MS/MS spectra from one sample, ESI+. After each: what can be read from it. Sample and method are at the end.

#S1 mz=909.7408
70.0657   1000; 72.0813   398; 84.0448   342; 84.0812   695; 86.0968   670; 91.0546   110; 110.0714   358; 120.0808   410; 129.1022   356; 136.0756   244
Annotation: Low-mass fragments fit 136.0756 C8H10NO+, 129.1022 C6H13N2O+, 120.0808 C8H10N+, 110.0714 C5H8N3+, 91.0546 C7H7+, 86.0968 C5H12N+, 84.0812 C5H10N+, 84.0448 C4H6NO+, 72.0813 C4H10N+, 70.0657 C4H8N+. Often a marker: 136.0756 (tyrosine immonium), 120.0808 (phenylalanine immonium), 110.0714 (histidine immonium); isomers are possible. No confident formula. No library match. Retention time: 152 s.

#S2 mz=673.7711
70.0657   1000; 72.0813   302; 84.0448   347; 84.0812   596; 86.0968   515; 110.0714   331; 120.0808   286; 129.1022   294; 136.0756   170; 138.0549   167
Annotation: Low-mass fragments fit 138.0549 C7H8NO2+, 136.0756 C8H10NO+, 129.1022 C6H13N2O+, 120.0808 C8H10N+, 110.0714 C5H8N3+, 86.0968 C5H12N+, 84.0812 C5H10N+, 84.0448 C4H6NO+, 72.0813 C4H10N+, 70.0657 C4H8N+. Often a marker: 136.0756 (tyrosine immonium), 120.0808 (phenylalanine immonium), 110.0714 (histidine immonium); isomers are possible. No confident formula. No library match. Retention time: 152 s.

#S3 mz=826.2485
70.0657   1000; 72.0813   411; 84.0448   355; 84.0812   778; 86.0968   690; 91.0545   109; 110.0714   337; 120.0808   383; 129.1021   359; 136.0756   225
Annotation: Low-mass fragments fit 129.1021 C6H13N2O+, 120.0808 C8H10N+, 110.0714 C5H8N3+, 91.0545 C7H7+, 86.0968 C5H12N+, 84.0812 C5H10N+, 84.0448 C4H6NO+, 72.0813 C4H10N+, 70.0657 C4H8N+. Often a marker: 120.0808 (phenylalanine immonium), 110.0714 (histidine immonium), 86.0968 (leucine or isoleucine immonium); isomers are possible. No confident formula. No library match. Retention time: 152 s.

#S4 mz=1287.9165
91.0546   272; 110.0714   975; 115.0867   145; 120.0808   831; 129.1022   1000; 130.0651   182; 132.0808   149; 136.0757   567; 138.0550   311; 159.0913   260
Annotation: Low-mass fragments fit 159.0913 C10H11N2+, 138.0550 C7H8NO2+, 136.0757 C8H10NO+, 132.0808 C9H10N+, 130.0651 C9H8N+, 129.1022 C6H13N2O+, 120.0808 C8H10N+, 115.0867 C5H11N2O+, 110.0714 C5H8N3+, 91.0546 C7H7+. Often a marker: 159.0913 (tryptophan immonium), 136.0757 (tyrosine immonium), 130.0651 (indole methylene); isomers are possible. No confident formula. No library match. Retention time: 153 s.

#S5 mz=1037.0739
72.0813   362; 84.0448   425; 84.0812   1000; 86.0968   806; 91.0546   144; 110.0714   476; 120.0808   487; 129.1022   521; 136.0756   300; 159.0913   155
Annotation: Low-mass fragments fit 159.0913 C10H11N2+, 136.0756 C8H10NO+, 129.1022 C6H13N2O+, 120.0808 C8H10N+, 110.0714 C5H8N3+, 91.0546 C7H7+, 86.0968 C5H12N+, 84.0812 C5H10N+, 84.0448 C4H6NO+, 72.0813 C4H10N+. Often a marker: 159.0913 (tryptophan immonium), 136.0756 (tyrosine immonium), 120.0808 (phenylalanine immonium); isomers are possible. No confident formula. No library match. Retention time: 153 s.

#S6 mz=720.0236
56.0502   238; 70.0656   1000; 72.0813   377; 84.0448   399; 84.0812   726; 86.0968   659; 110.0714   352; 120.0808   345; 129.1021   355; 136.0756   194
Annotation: Low-mass fragments fit 129.1021 C6H13N2O+, 120.0808 C8H10N+, 110.0714 C5H8N3+, 86.0968 C5H12N+, 84.0812 C5H10N+, 84.0448 C4H6NO+, 72.0813 C4H10N+, 70.0656 C4H8N+, 56.0502 C3H6N+. Often a marker: 120.0808 (phenylalanine immonium), 110.0714 (histidine immonium), 86.0968 (leucine or isoleucine immonium); isomers are possible. No confident formula. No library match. Retention time: 153 s.

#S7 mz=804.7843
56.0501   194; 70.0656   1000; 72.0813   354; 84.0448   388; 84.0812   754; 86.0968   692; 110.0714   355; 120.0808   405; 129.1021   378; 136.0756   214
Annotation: Low-mass fragments fit 120.0808 C8H10N+, 110.0714 C5H8N3+, 86.0968 C5H12N+, 84.0812 C5H10N+, 84.0448 C4H6NO+, 72.0813 C4H10N+, 70.0656 C4H8N+, 56.0501 C3H6N+. Often a marker: 120.0808 (phenylalanine immonium), 110.0714 (histidine immonium), 86.0968 (leucine or isoleucine immonium); isomers are possible. No confident formula. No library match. Retention time: 153 s.

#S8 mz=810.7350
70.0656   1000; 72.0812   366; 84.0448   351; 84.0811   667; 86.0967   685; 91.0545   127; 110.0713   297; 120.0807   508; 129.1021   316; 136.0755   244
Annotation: Low-mass fragments fit 120.0807 C8H10N+, 110.0713 C5H8N3+, 91.0545 C7H7+, 86.0967 C5H12N+, 84.0811 C5H10N+, 84.0448 C4H6NO+, 72.0812 C4H10N+, 70.0656 C4H8N+. Often a marker: 120.0807 (phenylalanine immonium), 110.0713 (histidine immonium), 84.0811 (lysine or pipecolate immonium); isomers are possible. No confident formula. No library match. Retention time: 153 s.

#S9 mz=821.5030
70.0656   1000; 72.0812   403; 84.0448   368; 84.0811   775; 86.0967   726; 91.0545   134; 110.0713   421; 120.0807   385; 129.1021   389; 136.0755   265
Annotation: Low-mass fragments fit 120.0807 C8H10N+, 110.0713 C5H8N3+, 91.0545 C7H7+, 86.0967 C5H12N+, 84.0811 C5H10N+, 84.0448 C4H6NO+, 72.0812 C4H10N+, 70.0656 C4H8N+. Often a marker: 120.0807 (phenylalanine immonium), 110.0713 (histidine immonium), 86.0967 (leucine or isoleucine immonium); isomers are possible. No confident formula. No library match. Retention time: 153 s.

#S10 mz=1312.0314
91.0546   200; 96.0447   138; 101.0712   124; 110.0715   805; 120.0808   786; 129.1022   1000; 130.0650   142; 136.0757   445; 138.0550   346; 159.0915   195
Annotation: Low-mass fragments fit 159.0915 C10H11N2+, 138.0550 C7H8NO2+, 136.0757 C8H10NO+, 130.0650 C9H8N+, 129.1022 C6H13N2O+, 120.0808 C8H10N+, 110.0715 C5H8N3+, 101.0712 C4H9N2O+, 96.0447 C5H6NO+, 91.0546 C7H7+. Often a marker: 159.0915 (tryptophan immonium), 136.0757 (tyrosine immonium), 120.0808 (phenylalanine immonium); isomers are possible. No confident formula. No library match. Retention time: 154 s.

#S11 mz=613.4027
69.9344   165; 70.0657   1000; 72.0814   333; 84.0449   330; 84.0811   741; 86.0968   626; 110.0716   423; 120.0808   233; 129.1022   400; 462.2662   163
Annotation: Low-mass fragments fit 129.1022 C6H13N2O+, 120.0808 C8H10N+, 110.0716 C5H8N3+, 86.0968 C5H12N+, 84.0811 C5H10N+, 84.0449 C4H6NO+, 72.0814 C4H10N+, 70.0657 C4H8N+. Often a marker: 120.0808 (phenylalanine immonium), 110.0716 (histidine immonium), 84.0811 (lysine or pipecolate immonium); isomers are possible. Ranked ion formulas (unconfirmed): C36H57N2O4S+ (89% of fragment height). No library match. Retention time: 154 s.

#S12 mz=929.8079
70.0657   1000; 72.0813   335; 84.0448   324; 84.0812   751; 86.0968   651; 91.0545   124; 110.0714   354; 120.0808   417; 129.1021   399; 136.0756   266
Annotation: Low-mass fragments fit 120.0808 C8H10N+, 110.0714 C5H8N3+, 91.0545 C7H7+, 86.0968 C5H12N+, 84.0812 C5H10N+, 84.0448 C4H6NO+, 72.0813 C4H10N+, 70.0657 C4H8N+. Often a marker: 120.0808 (phenylalanine immonium), 110.0714 (histidine immonium), 86.0968 (leucine or isoleucine immonium); isomers are possible. No confident formula. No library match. Retention time: 155 s.

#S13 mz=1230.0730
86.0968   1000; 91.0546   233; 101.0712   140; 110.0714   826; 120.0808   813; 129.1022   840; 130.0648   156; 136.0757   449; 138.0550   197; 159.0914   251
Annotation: Low-mass fragments fit 159.0914 C10H11N2+, 138.0550 C7H8NO2+, 136.0757 C8H10NO+, 130.0648 C9H8N+, 129.1022 C6H13N2O+, 120.0808 C8H10N+, 110.0714 C5H8N3+, 101.0712 C4H9N2O+, 91.0546 C7H7+, 86.0968 C5H12N+. Often a marker: 159.0914 (tryptophan immonium), 136.0757 (tyrosine immonium), 130.0648 (indole methylene); isomers are possible. No confident formula. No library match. Retention time: 157 s.

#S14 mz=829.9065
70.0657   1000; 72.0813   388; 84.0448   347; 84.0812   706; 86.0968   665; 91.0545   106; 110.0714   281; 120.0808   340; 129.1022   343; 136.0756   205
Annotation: Low-mass fragments fit 136.0756 C8H10NO+, 129.1022 C6H13N2O+, 120.0808 C8H10N+, 110.0714 C5H8N3+, 91.0545 C7H7+, 86.0968 C5H12N+, 84.0812 C5H10N+, 84.0448 C4H6NO+, 72.0813 C4H10N+, 70.0657 C4H8N+. Often a marker: 136.0756 (tyrosine immonium), 120.0808 (phenylalanine immonium), 110.0714 (histidine immonium); isomers are possible. No confident formula. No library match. Retention time: 158 s.

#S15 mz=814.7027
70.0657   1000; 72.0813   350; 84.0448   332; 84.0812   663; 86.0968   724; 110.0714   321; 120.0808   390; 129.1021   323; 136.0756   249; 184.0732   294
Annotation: Low-mass fragments fit 136.0756 C8H10NO+, 129.1021 C6H13N2O+, 120.0808 C8H10N+, 110.0714 C5H8N3+, 86.0968 C5H12N+, 84.0812 C5H10N+, 84.0448 C4H6NO+, 72.0813 C4H10N+, 70.0657 C4H8N+. Often a marker: 136.0756 (tyrosine immonium), 120.0808 (phenylalanine immonium), 110.0714 (histidine immonium); isomers are possible. No confident formula. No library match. Retention time: 158 s.

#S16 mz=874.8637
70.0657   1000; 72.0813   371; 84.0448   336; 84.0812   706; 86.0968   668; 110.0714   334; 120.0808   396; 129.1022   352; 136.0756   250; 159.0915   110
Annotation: Low-mass fragments fit 159.0915 C10H11N2+, 136.0756 C8H10NO+, 129.1022 C6H13N2O+, 120.0808 C8H10N+, 110.0714 C5H8N3+, 86.0968 C5H12N+, 84.0812 C5H10N+, 84.0448 C4H6NO+, 72.0813 C4H10N+, 70.0657 C4H8N+. Often a marker: 136.0756 (tyrosine immonium), 120.0808 (phenylalanine immonium), 110.0714 (histidine immonium); isomers are possible. No confident formula. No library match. Retention time: 159 s.

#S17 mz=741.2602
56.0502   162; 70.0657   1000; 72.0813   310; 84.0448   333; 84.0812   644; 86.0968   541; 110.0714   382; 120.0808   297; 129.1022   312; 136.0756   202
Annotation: Low-mass fragments fit 136.0756 C8H10NO+, 129.1022 C6H13N2O+, 120.0808 C8H10N+, 110.0714 C5H8N3+, 86.0968 C5H12N+, 84.0812 C5H10N+, 84.0448 C4H6NO+, 72.0813 C4H10N+, 70.0657 C4H8N+, 56.0502 C3H6N+. Often a marker: 136.0756 (tyrosine immonium), 120.0808 (phenylalanine immonium), 110.0714 (histidine immonium); isomers are possible. No confident formula. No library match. Retention time: 159 s.

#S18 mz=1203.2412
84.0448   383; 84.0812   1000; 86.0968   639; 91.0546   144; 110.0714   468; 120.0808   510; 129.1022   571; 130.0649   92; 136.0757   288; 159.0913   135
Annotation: Low-mass fragments fit 159.0913 C10H11N2+, 136.0757 C8H10NO+, 130.0649 C9H8N+, 129.1022 C6H13N2O+, 120.0808 C8H10N+, 110.0714 C5H8N3+, 91.0546 C7H7+, 86.0968 C5H12N+, 84.0812 C5H10N+, 84.0448 C4H6NO+. Often a marker: 136.0757 (tyrosine immonium), 120.0808 (phenylalanine immonium), 110.0714 (histidine immonium); isomers are possible. No confident formula. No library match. Retention time: 160 s.

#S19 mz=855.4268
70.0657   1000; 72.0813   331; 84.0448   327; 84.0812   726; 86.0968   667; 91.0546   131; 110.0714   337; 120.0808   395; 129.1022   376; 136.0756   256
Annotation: Low-mass fragments fit 136.0756 C8H10NO+, 129.1022 C6H13N2O+, 120.0808 C8H10N+, 110.0714 C5H8N3+, 91.0546 C7H7+, 86.0968 C5H12N+, 84.0812 C5H10N+, 84.0448 C4H6NO+, 72.0813 C4H10N+, 70.0657 C4H8N+. Often a marker: 136.0756 (tyrosine immonium), 120.0808 (phenylalanine immonium), 110.0714 (histidine immonium); isomers are possible. No confident formula. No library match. Retention time: 163 s.

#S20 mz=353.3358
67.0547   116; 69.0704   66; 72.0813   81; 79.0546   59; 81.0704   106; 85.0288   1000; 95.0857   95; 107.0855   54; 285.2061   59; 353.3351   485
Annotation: Low-mass fragments fit 107.0855 C8H11+, 95.0857 C7H11+, 85.0288 C4H5O2+, 81.0704 C6H9+, 79.0546 C6H7+, 72.0813 C4H10N+, 69.0704 C5H9+, 67.0547 C5H7+. No confident formula. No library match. Retention time: 165 s.

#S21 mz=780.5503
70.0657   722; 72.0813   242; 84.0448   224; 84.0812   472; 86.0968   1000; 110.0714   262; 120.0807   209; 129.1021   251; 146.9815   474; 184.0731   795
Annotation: Likely the lipid PC 34:2 (C42H80NO8P, [M+Na]+). Another ion of the same compound would help confirm this. Retention time: 166 s.
Peak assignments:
70.0657 C4H8N+
72.0813 C4H10N+
84.0448 C4H6NO+
84.0812 C5H10N+
86.0968 C5H12N+
120.0807 C8H10N+
146.9815 C2H5NaO4P+

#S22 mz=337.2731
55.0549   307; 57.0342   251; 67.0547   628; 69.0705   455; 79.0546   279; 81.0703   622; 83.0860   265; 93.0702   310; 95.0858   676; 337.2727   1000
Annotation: Likely the lipid MG 18:2 (C21H38O4, [M+H-H2O]+). Retention time: 168 s.
Peak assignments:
55.0549 C4H7+
57.0342 C3H5O+
67.0547 C5H7+
69.0705 C5H9+
79.0546 C6H7+
81.0703 C6H9+
83.0860 C6H11+
93.0702 C7H9+
95.0858 C7H11+
337.2727 precursor

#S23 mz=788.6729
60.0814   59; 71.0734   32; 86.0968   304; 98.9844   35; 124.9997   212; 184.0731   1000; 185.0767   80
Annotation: Low-mass fragments fit 86.0968 C5H12N+, 60.0814 C3H10N+. No confident formula. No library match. Retention time: 171 s.

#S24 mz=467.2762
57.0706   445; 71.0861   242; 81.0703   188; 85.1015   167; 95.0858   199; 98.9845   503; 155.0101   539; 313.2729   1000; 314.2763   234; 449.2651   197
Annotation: Ion formula probably C22H44O8P+. Retention time: 175 s.
Peak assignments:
57.0706 C4H9+
71.0861 C5H11+
81.0703 C6H9+
85.1015 C6H13+
95.0858 C7H11+
98.9845 H4O4P+
155.0101 C3H8O5P+

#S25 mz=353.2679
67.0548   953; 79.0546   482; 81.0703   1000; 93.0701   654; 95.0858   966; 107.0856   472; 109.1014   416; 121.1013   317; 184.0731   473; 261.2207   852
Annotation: Low-mass fragments fit 121.1013 C9H13+, 109.1014 C8H13+, 107.0856 C8H11+, 95.0858 C7H11+, 93.0701 C7H9+, 81.0703 C6H9+, 79.0546 C6H7+, 67.0548 C5H7+. No confident formula. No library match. Retention time: 175 s.

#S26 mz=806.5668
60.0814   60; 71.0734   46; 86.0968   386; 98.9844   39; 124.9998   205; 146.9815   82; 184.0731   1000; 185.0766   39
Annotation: Likely the lipid PC 38:6 (C46H80NO8P, [M+H]+). Retention time: 177 s.
Peak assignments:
60.0814 C3H10N+
86.0968 C5H12N+
124.9998 C2H6O4P+
184.0731 C5H15NO4P+

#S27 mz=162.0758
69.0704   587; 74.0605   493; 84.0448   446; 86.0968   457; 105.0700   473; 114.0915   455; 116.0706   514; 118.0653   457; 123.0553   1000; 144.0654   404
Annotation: The ion is C6H12NO4+. Retention time: 205 s.
Peak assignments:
69.0704 C5H9+ loss of CH3NO4
74.0605 C3H8NO+ loss of C3H4O3
84.0448 C4H6NO+ loss of C2H6O3
116.0706 C5H10NO2+ loss of CH2O2
144.0654 C6H10NO3+ loss of H2O
Ranked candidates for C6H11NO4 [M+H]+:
2-Amino-3-methylpentanedioic acid, CC(CC(=O)O)C(N)C(=O)O: 0.07
N-acetyl-threonine, CC(=O)NC(C(=O)O)C(C)O: 0.05
other: 0.88

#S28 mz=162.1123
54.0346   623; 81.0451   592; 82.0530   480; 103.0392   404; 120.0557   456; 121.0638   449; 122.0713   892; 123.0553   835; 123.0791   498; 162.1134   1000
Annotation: Ion formula probably C7H16NO3+. Retention time: 218 s.

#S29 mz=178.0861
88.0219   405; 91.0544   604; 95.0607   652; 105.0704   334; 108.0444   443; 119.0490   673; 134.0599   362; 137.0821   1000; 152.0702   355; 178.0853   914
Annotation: The ion is C10H12NO2+. Retention time: 226 s.
Peak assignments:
91.0544 C7H7+ loss of C3H5NO2
105.0704 C8H9+ loss of C2H3NO2
108.0444 C6H6NO+ loss of C4H6O
119.0490 C8H7O+ loss of C2H5NO
134.0599 C8H8NO+ loss of C2H4O
152.0702 C8H10NO2+ loss of C2H2
178.0853 precursor
Ranked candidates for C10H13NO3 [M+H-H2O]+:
N-Acetyldopamine, CC(=O)NCCc1ccc(O)c(O)c1: 0.14
other: 0.86

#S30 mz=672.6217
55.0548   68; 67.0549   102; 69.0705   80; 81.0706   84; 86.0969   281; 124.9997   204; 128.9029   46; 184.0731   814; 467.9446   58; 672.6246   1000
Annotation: Low-mass fragments fit 86.0969 C5H12N+, 81.0706 C6H9+, 69.0705 C5H9+, 67.0549 C5H7+, 55.0548 C4H7+. No confident formula. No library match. Retention time: 229 s.

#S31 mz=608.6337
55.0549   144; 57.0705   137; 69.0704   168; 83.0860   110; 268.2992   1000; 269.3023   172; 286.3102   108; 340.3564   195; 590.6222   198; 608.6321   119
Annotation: C40H82NO2+; most likely C40H81NO2 as [M+H]+. No structure assigned. Retention time: 263 s.

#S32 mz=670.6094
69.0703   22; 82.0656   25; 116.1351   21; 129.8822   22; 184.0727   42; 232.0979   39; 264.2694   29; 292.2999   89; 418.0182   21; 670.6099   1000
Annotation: Low-mass fragments fit 82.0656 C5H8N+, 69.0703 C5H9+. No confident formula. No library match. Retention time: 267 s.

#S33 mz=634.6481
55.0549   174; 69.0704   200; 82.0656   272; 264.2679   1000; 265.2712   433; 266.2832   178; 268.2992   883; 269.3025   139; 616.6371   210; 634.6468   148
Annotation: C42H84NO2+; most likely C42H83NO2 as [M+H]+. No structure assigned. Retention time: 271 s.

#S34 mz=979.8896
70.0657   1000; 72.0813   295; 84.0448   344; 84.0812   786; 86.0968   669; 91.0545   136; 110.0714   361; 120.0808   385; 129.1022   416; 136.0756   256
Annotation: Low-mass fragments fit 136.0756 C8H10NO+, 129.1022 C6H13N2O+, 120.0808 C8H10N+, 110.0714 C5H8N3+, 91.0545 C7H7+, 86.0968 C5H12N+, 84.0812 C5H10N+, 84.0448 C4H6NO+, 72.0813 C4H10N+, 70.0657 C4H8N+. Often a marker: 136.0756 (tyrosine immonium), 120.0808 (phenylalanine immonium), 110.0714 (histidine immonium); isomers are possible. No confident formula. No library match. Retention time: 347 s.

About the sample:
Acquired on: Q Exactive Plus
Study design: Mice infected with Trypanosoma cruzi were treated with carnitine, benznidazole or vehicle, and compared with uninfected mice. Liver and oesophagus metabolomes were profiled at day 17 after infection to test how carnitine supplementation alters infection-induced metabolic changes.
Run details: run type: blank; method: C8 column, positive mode, Q Exactive Plus
Study: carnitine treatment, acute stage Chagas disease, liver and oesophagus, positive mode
Keywords: Chagas disease, treatment, carnitine, benznidazole, liver, oesophagus
